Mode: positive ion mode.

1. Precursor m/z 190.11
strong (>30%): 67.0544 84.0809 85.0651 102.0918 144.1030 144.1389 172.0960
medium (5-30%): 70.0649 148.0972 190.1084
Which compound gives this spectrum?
Fragments with one fitting formula: 84.0809 C5H10N+, 70.0649 C4H8N+, 67.0544 C5H7+. Possible markers: 84.0809 (lysine or pipecolate immonium), 70.0649 (proline immonium). Retention time: 7.7 min.

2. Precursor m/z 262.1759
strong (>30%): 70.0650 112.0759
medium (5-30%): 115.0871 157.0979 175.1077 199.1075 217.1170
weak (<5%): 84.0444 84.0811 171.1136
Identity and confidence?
Fragments with one fitting formula: 115.0871 C5H11N2O+, 112.0759 C6H10NO+, 70.0650 C4H8N+. Possible markers: 70.0650 (proline immonium). Retention time: 7.6 min.

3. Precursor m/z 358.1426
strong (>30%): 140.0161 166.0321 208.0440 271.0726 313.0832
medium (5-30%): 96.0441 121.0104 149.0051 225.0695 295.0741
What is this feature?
Fragments with one fitting formula: 96.0441 C5H6NO+. Retention time: 7.6 min.

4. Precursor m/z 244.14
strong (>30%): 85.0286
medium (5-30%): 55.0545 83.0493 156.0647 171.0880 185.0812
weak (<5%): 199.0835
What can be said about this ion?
Fragments with one fitting formula: 171.0880 C6H11N4O2+. Retention time: 7.6 min.

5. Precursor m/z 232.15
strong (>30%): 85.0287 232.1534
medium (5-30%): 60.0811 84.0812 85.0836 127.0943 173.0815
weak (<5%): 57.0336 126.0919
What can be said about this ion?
Fragments with one fitting formula: 84.0812 C5H10N+, 60.0811 C3H10N+. Retention time: 7.6 min.

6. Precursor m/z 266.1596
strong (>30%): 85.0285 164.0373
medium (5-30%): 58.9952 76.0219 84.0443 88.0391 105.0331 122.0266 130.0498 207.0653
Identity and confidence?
Fragments with one fitting formula: 88.0391 C3H6NO2+. Retention time: 7.7 min.

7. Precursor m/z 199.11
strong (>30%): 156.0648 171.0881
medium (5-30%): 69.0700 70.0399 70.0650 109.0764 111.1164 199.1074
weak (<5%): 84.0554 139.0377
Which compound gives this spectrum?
Fragments with one fitting formula: 111.1164 C8H15+, 109.0764 C6H9N2+, 69.0700 C5H9+. Retention time: 7.6 min.

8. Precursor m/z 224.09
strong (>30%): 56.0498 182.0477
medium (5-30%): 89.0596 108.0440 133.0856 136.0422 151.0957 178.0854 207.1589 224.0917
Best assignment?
Fragments with one fitting formula: 133.0856 C6H13O3+, 108.0440 C6H6NO+, 89.0596 C4H9O2+, 56.0498 C3H6N+. Possible markers: 89.0596 (polyethylene glycol unit). Retention time: 7.7 min.

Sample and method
Species: Homo sapiens
Mass spectrometer: Q Exactive
Study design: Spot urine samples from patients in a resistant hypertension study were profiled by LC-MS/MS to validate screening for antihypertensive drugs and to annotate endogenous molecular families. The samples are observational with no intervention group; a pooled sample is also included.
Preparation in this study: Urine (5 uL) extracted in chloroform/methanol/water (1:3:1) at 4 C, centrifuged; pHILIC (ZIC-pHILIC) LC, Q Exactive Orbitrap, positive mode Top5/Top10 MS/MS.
Extract: chloroform/methanol/water (1:3:1)
Method: pHILIC, Q Exactive, positive mode MS/MS
Clinical group: resistant hypertension patients
Material: urine
Smoking: ExSmoker
Study: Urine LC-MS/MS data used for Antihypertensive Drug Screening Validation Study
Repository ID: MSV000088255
